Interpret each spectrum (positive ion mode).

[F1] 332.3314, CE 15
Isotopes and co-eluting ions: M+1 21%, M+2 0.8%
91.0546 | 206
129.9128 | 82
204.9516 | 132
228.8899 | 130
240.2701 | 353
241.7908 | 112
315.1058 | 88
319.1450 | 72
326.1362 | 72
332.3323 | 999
[M]+ of C23H42N; a weak lead is Benzyl-dimethyl-tetradecylammonium, CCCCCCCCCCCCCC[N+](C)(C)Cc1ccccc1 or something close to it. Retention 13.6 min.

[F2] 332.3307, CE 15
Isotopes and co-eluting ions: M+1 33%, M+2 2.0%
66.9622 | 59
91.0542 | 206 (C7H7+)
93.0698 | 46 (C7H9+)
149.1131 | 47
184.0368 | 56
230.9830 | 56
240.2677 | 543 (C16H34N+ loss of C7H8)
241.2720 | 59
279.9443 | 80
332.3308 | 999 (C23H42N+ precursor)
[M]+ of C23H42N; a weak lead is Benzyl-dimethyl-tetradecylammonium, CCCCCCCCCCCCCC[N+](C)(C)Cc1ccccc1 or something close to it. This scan alone may not settle the call. Retention 13.7 min.
Chance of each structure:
  Benzyl-dimethyl-tetradecylammonium, CCCCCCCCCCCCCC[N+](C)(C)Cc1ccccc1 as [M]+ 0.52
  Piptamine(antibiotic), CCCCCCCCCCCCCCCN(C)Cc1ccccc1 as [M+H]+ 0.09
  N-benzylhexadecan-1-amine, CCCCCCCCCCCCCCCCNCc1ccccc1 as [M+H]+ 0.07
  not listed 0.32

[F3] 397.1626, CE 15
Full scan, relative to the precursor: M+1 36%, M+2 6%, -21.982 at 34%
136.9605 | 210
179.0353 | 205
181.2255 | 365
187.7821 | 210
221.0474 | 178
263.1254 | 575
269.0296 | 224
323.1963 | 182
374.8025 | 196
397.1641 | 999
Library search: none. Formula: undetermined. Retention 13.9 min.

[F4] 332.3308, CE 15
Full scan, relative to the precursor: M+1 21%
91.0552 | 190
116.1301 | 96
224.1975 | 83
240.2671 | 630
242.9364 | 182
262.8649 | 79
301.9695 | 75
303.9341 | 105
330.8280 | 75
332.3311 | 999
[M]+ of C23H42N; a weak lead is Benzyl-dimethyl-tetradecylammonium, CCCCCCCCCCCCCC[N+](C)(C)Cc1ccccc1 or something close to it. Retention 13.9 min.

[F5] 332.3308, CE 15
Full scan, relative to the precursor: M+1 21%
79.0552 | 37 (C6H7+)
91.0547 | 64 (C7H7+)
127.9429 | 22
195.9063 | 22
240.2690 | 361 (C16H34N+ loss of C7H8)
241.2715 | 56
281.8672 | 39
309.2610 | 89
318.2463 | 22
332.3304 | 999 (C23H42N+ precursor)
[M]+ of C23H42N; a weak lead is Benzyl-dimethyl-tetradecylammonium, CCCCCCCCCCCCCC[N+](C)(C)Cc1ccccc1 or something close to it. Class: Benzene and substituted derivatives. This scan alone may not settle the call. Retention 13.9 min.
Chance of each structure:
  Benzyl-dimethyl-tetradecylammonium, CCCCCCCCCCCCCC[N+](C)(C)Cc1ccccc1 as [M]+ 0.52
  N-benzylhexadecan-1-amine, CCCCCCCCCCCCCCCCNCc1ccccc1 as [M+H]+ 0.06
  Piptamine(antibiotic), CCCCCCCCCCCCCCCN(C)Cc1ccccc1 as [M+H]+ 0.04
  not listed 0.38

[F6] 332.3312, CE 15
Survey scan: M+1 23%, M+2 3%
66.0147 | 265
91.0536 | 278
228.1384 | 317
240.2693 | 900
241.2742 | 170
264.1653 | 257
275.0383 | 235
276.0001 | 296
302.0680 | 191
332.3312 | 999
[M]+ of C23H42N; a weak lead is Benzyl-dimethyl-tetradecylammonium, CCCCCCCCCCCCCC[N+](C)(C)Cc1ccccc1 or something close to it. Some main peaks are unassigned, so the spectrum may be mixed. Retention 14.1 min.

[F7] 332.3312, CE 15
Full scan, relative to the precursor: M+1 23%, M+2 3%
91.0544 | 320 (C7H7+)
114.0892 | 63
145.9486 | 72
233.9296 | 190
240.2695 | 592 (C16H34N+ loss of C7H8)
240.2800 | 123
241.2714 | 216
272.2957 | 80
325.0291 | 80
332.3284 | 999 (C23H42N+ precursor)
[M]+ of C23H42N; a weak lead is Benzyl-dimethyl-tetradecylammonium, CCCCCCCCCCCCCC[N+](C)(C)Cc1ccccc1 or something close to it. Class: Benzene and substituted derivatives. Retention 14.1 min.
Chance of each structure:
  Benzyl-dimethyl-tetradecylammonium, CCCCCCCCCCCCCC[N+](C)(C)Cc1ccccc1 as [M]+ 0.54
  N-benzylhexadecan-1-amine, CCCCCCCCCCCCCCCCNCc1ccccc1 as [M+H]+ 0.04
  not listed 0.42

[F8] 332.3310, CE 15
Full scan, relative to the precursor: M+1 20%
91.0534 | 74 (C7H7+)
105.0493 | 66
169.1839 | 53
185.9070 | 95
194.9551 | 53
240.2691 | 421 (C16H34N+ loss of C7H8)
241.2781 | 72
267.7564 | 64
279.8637 | 63
332.3307 | 999 (C23H42N+ precursor)
[M]+ of C23H42N; a weak lead is Benzyl-dimethyl-tetradecylammonium, CCCCCCCCCCCCCC[N+](C)(C)Cc1ccccc1 or something close to it. Class: Benzene and substituted derivatives. Retention 14.2 min.
Chance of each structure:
  Benzyl-dimethyl-tetradecylammonium, CCCCCCCCCCCCCC[N+](C)(C)Cc1ccccc1 as [M]+ 0.62
  N-benzylhexadecan-1-amine, CCCCCCCCCCCCCCCCNCc1ccccc1 as [M+H]+ 0.05
  Piptamine(antibiotic), CCCCCCCCCCCCCCCN(C)Cc1ccccc1 as [M+H]+ 0.05
  not listed 0.28

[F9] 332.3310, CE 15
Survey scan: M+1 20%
91.0545 | 197 (C7H7+)
173.0928 | 35
194.9572 | 31
239.2921 | 35
240.2688 | 317 (C16H34N+ loss of C7H8)
241.2734 | 109
257.9012 | 48
294.0125 | 138
316.1776 | 34
332.3324 | 999 (C23H42N+ precursor)
[M]+ of C23H42N; a weak lead is Benzyl-dimethyl-tetradecylammonium, CCCCCCCCCCCCCC[N+](C)(C)Cc1ccccc1 or something close to it. Class: Benzene and substituted derivatives. This scan alone may not settle the call. Retention 14.2 min.
Chance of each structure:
  Benzyl-dimethyl-tetradecylammonium, CCCCCCCCCCCCCC[N+](C)(C)Cc1ccccc1 as [M]+ 0.58
  N-benzylhexadecan-1-amine, CCCCCCCCCCCCCCCCNCc1ccccc1 as [M+H]+ 0.04
  Piptamine(antibiotic), CCCCCCCCCCCCCCCN(C)Cc1ccccc1 as [M+H]+ 0.04
  not listed 0.34

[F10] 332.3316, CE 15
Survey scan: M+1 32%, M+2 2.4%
91.0547 | 191 (C7H7+)
92.0584 | 47
136.1113 | 50 (C9H14N+)
240.2698 | 526 (C16H34N+ loss of C7H8)
240.2782 | 79
241.0215 | 179
241.1146 | 95
245.9221 | 36
255.9706 | 32
332.3318 | 999 (C23H42N+ precursor)
[M]+ of C23H42N; a weak lead is Benzyl-dimethyl-tetradecylammonium, CCCCCCCCCCCCCC[N+](C)(C)Cc1ccccc1 or something close to it. Class: Benzene and substituted derivatives. This scan alone may not settle the call. Retention 14.4 min.
Chance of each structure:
  Benzyl-dimethyl-tetradecylammonium, CCCCCCCCCCCCCC[N+](C)(C)Cc1ccccc1 as [M]+ 0.58
  N-benzylhexadecan-1-amine, CCCCCCCCCCCCCCCCNCc1ccccc1 as [M+H]+ 0.06
  Piptamine(antibiotic), CCCCCCCCCCCCCCCN(C)Cc1ccccc1 as [M+H]+ 0.04
  not listed 0.32

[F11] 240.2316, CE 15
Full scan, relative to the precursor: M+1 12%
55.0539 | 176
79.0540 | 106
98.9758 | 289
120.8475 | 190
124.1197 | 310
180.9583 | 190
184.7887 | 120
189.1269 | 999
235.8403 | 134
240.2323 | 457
Tentative composition C15H30NO+. May be an in-source fragment. Some main peaks are unassigned, so the spectrum may be mixed. Retention 14.5 min.

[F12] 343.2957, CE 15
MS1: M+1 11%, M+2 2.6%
206.1485 | 182
240.2328 | 999 (C15H30NO+)
241.2324 | 43
241.2374 | 171
Tentative composition C19H39N2O3+. Class: Carboxylic acids and derivatives. This scan alone may not settle the call. Retention 14.5 min.

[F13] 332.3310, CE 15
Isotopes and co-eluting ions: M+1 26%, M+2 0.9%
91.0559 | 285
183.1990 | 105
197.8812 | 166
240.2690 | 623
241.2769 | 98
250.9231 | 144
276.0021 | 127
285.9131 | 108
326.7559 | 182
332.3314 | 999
[M]+ of C23H42N; a weak lead is Benzyl-dimethyl-tetradecylammonium, CCCCCCCCCCCCCC[N+](C)(C)Cc1ccccc1 or something close to it. Retention 14.6 min.

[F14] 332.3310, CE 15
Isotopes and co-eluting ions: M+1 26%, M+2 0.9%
58.0650 | 53 (C3H8N+)
91.0557 | 188 (C7H7+)
176.1070 | 66
198.0418 | 85
231.0466 | 41
240.2668 | 529 (C16H34N+ loss of C7H8)
241.2706 | 195
247.2761 | 136
297.7693 | 44
332.3308 | 999 (C23H42N+ precursor)
[M]+ of C23H42N; a weak lead is Benzyl-dimethyl-tetradecylammonium, CCCCCCCCCCCCCC[N+](C)(C)Cc1ccccc1 or something close to it. Class: Benzene and substituted derivatives. This scan alone may not settle the call. Retention 14.6 min.
Chance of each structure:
  Benzyl-dimethyl-tetradecylammonium, CCCCCCCCCCCCCC[N+](C)(C)Cc1ccccc1 as [M]+ 0.53
  N-benzylhexadecan-1-amine, CCCCCCCCCCCCCCCCNCc1ccccc1 as [M+H]+ 0.07
  Piptamine(antibiotic), CCCCCCCCCCCCCCCN(C)Cc1ccccc1 as [M+H]+ 0.07
  not listed 0.33

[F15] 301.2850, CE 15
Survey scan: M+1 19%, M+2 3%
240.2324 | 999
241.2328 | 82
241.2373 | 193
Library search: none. Tentative formulas, best first: C17H37N2O2+ (64% of fragment height). If right, neutral C17H36N2O2, [M+H]+. Retention 14.7 min.

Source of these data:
MS platform: Waters SYNAPT G2-S
